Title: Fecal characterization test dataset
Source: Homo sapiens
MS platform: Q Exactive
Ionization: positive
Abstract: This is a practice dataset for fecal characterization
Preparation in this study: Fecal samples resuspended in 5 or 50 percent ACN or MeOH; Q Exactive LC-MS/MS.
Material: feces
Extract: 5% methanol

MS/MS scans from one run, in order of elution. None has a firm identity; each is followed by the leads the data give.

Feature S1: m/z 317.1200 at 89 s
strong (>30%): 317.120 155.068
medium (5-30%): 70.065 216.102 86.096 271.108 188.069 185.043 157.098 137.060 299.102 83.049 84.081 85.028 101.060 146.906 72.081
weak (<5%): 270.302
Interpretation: Mass differences fit C6H10O5 to 155.068. Small ions: 137.060 C8H9O2+, 101.060 C5H9O2+, 86.096 C5H12N+, 85.028 C4H5O2+, 84.081 C5H10N+, 83.049 C5H7O+, 72.081 C4H10N+, 70.065 C4H8N+. Formula: undetermined. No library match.

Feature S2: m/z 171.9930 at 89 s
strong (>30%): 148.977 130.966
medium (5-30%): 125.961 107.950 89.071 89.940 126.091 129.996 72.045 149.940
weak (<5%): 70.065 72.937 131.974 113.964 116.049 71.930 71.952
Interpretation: Likely inorganic or metal-containing ion. Confidence 0.80.

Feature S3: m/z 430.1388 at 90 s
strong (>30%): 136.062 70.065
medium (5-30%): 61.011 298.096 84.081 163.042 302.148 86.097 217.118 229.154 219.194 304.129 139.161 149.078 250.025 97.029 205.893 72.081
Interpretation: Likely formula C16H23N5O7S ([M+H]+, ion C16H24N5O7S+). This scan alone may not settle the call. Confidence 0.80.
Possible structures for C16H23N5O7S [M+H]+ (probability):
  CSCC1OC(n2cnc3c(NC4OC(CO)C(O)C4O)ncnc32)C(O)C1O (in silico): 14%
  something else: 86%
Peak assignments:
  m/z 61.011 C2H5S+
  m/z 70.065 C4H8N+
  m/z 72.081 C4H10N+
  m/z 84.081 C5H10N+
  m/z 86.097 C5H12N+
  m/z 97.029 C5H5O2+
  m/z 136.062 C5H6N5+
  m/z 163.042 C6H11O3S+
  m/z 217.118 C9H17N2O4+
  m/z 229.154 C11H21N2O3+

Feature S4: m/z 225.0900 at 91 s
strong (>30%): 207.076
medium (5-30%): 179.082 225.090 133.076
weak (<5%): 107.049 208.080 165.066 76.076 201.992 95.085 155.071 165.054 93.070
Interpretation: Tentative composition C15H13O2+. This spectrum alone may not be enough to confirm it.

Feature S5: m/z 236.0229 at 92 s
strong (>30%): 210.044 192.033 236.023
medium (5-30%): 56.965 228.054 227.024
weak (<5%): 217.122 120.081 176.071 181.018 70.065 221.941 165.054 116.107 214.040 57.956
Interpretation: Probably not a sample metabolite as such: calcium adduct ion, CaC9H10NO4+. Confidence 0.58.

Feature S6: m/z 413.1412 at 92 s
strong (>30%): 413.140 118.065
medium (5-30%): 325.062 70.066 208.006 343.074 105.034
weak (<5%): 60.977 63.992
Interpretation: Small ions: 118.065 C8H8N+, 70.066 C4H8N+. Formula: undetermined. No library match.

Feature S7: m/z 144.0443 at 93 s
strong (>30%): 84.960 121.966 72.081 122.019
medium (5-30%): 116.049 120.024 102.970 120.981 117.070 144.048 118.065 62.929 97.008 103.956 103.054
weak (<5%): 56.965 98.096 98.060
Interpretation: Composition C9H6NO+; not identified further. Another ion of the same compound would help confirm this. Much of the strong signal is not assigned to this ion.

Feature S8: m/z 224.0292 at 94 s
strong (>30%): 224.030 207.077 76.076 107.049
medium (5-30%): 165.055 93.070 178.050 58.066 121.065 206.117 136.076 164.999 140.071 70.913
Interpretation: Formula: undetermined. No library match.

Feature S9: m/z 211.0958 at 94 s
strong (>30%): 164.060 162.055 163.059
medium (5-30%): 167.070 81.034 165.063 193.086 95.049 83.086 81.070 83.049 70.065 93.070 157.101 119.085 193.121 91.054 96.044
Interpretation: Tentative composition C11H15O4+. This spectrum alone may not be enough to confirm it. Much of the strong signal is not assigned to this ion.

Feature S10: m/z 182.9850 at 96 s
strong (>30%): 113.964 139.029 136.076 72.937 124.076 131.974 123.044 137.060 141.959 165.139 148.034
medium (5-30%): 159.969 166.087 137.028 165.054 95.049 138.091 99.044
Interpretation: Likely inorganic or metal-containing ion. This scan alone may not settle the call. Confidence 0.78.

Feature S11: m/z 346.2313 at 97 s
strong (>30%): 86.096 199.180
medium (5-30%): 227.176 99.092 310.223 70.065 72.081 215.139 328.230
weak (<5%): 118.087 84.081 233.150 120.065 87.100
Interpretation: Tentatively Leu-Leu-Thr, CC(C)CC(N)C(=O)NC(CC(C)C)C(=O)NC(C(=O)O)C(C)O or a related isomer (C16H31N3O5, [M+H]+). Class: Polypeptides. Confidence 0.50.
Peak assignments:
  m/z 70.065 C4H8N+
  m/z 72.081 C4H10N+
  m/z 86.096 C5H12N+
  m/z 99.092 C5H11N2+
  m/z 199.180 C11H23N2O+
  m/z 215.139 C10H19N2O3+
  m/z 227.176 C12H23N2O2+

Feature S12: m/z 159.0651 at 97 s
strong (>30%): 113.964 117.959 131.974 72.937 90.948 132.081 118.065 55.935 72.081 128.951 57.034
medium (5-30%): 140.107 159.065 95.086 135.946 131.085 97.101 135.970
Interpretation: Tentative composition C7H11O4+. This spectrum alone may not be enough to confirm it. Much of the strong signal is not assigned to this ion.

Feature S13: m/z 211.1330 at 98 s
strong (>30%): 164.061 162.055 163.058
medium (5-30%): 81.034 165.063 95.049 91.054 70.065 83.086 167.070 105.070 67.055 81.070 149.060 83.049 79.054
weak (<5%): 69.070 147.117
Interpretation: Tentative composition C12H19O3+. Much of the strong signal is not assigned to this ion.

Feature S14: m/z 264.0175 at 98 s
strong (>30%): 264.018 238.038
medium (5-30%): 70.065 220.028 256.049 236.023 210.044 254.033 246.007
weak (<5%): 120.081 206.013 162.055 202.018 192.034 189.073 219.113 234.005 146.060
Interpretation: Mass differences fit H2O to 246.007, CO to 236.023, CO2 to 220.028. Small ions: 70.065 C4H8N+. Formula: undetermined. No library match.

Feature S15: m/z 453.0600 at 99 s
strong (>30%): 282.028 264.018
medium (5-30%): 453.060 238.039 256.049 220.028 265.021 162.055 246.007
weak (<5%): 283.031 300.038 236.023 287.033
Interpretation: Candidate ion formulas, none certain: C18H17N2O10S+ (score 0.20, explains 97%). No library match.

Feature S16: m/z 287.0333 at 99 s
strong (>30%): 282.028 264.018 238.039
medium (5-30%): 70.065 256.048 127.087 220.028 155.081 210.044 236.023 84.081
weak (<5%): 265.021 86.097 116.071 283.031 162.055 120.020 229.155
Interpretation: Small ions: 84.081 C5H10N+, 70.065 C4H8N+. Formula: undetermined. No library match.

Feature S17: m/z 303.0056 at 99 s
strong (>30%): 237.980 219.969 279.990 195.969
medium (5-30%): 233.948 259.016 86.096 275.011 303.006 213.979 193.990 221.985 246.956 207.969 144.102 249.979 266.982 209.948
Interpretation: Likely inorganic or metal-containing ion. Confidence 0.80.

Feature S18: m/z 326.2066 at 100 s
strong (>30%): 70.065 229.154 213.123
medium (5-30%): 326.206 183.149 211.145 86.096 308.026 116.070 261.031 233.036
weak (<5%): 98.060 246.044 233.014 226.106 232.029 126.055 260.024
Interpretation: Tentatively Ile-Pro-Pro, CCC(C)C(N)C(=O)N1CCCC1C(=O)N1CCCC1C(=O)O or a related isomer (C16H27N3O4, [M+H]+). Class: Polypeptides. Confidence 0.52.
Possible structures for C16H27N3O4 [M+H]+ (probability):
  Ile-Pro-Pro, CCC(C)C(N)C(=O)N1CCCC1C(=O)N1CCCC1C(=O)O: 33%
  Leu-Pro-Pro, CC(C)CC(N)C(=O)N1CCCC1C(=O)N1CCCC1C(=O)O: 13%
  something else: 54%
Peak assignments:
  m/z 70.065 C4H8N+
  m/z 86.096 C5H12N+
  m/z 98.060 C5H8NO+
  m/z 116.070 C5H10NO2+
  m/z 183.149 C10H19N2O+
  m/z 211.145 C11H19N2O2+
  m/z 213.123 C10H17N2O3+
  m/z 229.154 C11H21N2O3+ (loss of C5H7NO)
  m/z 326.206 precursor

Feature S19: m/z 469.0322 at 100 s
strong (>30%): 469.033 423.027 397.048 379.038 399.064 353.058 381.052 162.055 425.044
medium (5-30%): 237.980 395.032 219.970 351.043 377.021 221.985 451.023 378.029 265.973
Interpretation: Mass differences fit H2O to 451.023, CO2 to 425.044, CH2O2 to 423.027, C2H2O3 to 395.032. Formula: undetermined. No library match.

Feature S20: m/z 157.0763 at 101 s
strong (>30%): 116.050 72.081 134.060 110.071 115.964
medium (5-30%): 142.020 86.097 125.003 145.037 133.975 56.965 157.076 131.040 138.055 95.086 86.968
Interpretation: Small ions: 116.050 C8H6N+, 95.086 C7H11+. Formula: undetermined. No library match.

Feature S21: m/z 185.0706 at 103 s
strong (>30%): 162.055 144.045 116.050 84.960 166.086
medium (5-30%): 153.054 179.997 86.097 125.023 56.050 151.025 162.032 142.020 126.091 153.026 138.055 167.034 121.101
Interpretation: Small ions: 121.101 C9H13+, 116.050 C8H6N+, 56.050 C3H6N+. Formula: undetermined. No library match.

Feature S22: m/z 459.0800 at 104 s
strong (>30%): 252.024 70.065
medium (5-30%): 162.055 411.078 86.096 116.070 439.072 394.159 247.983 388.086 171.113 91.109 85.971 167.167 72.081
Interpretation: Mass differences fit CH4S to 411.078. Small ions: 171.113 C8H15N2O2+, 116.070 C5H10NO2+, 86.096 C5H12N+, 72.081 C4H10N+, 70.065 C4H8N+. Formula: undetermined. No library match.

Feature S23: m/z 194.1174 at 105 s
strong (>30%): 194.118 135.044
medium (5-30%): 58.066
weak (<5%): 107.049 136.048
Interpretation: Tentatively (4-carboxyphenyl)methyl-trimethylazanium, C[N+](C)(C)Cc1ccc(C(=O)O)cc1 or a related isomer (C11H16NO2, [M]+). Confidence 0.52.
Possible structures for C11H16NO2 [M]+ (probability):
  (4-carboxyphenyl)methyl-trimethylazanium, C[N+](C)(C)Cc1ccc(C(=O)O)cc1: 35%
  (3-carboxyphenyl)methyl-trimethylazanium, C[N+](C)(C)Cc1cccc(C(=O)O)c1: 6%
  something else: 59%
Peak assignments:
  m/z 58.066 C3H8N+
  m/z 107.049 C7H7O+ (loss of C4H9NO)
  m/z 135.044 C8H7O2+ (loss of C3H9N)
  m/z 194.118 precursor

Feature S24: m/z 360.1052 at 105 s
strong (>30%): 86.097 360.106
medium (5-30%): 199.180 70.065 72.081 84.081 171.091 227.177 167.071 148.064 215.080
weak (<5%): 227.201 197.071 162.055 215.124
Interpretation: Small ions: 171.091 C11H11N2+, 167.071 C9H11O3+, 86.097 C5H12N+, 84.081 C5H10N+, 72.081 C4H10N+, 70.065 C4H8N+. Formula: undetermined. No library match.

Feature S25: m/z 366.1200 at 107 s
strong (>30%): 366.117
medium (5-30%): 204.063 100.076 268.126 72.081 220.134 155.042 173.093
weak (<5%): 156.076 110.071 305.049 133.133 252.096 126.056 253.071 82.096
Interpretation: Small ions: 156.076 C6H10N3O2+, 133.133 C6H17N2O+, 110.071 C5H8N3+, 100.076 C5H10NO+, 72.081 C4H10N+. Formula: undetermined. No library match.
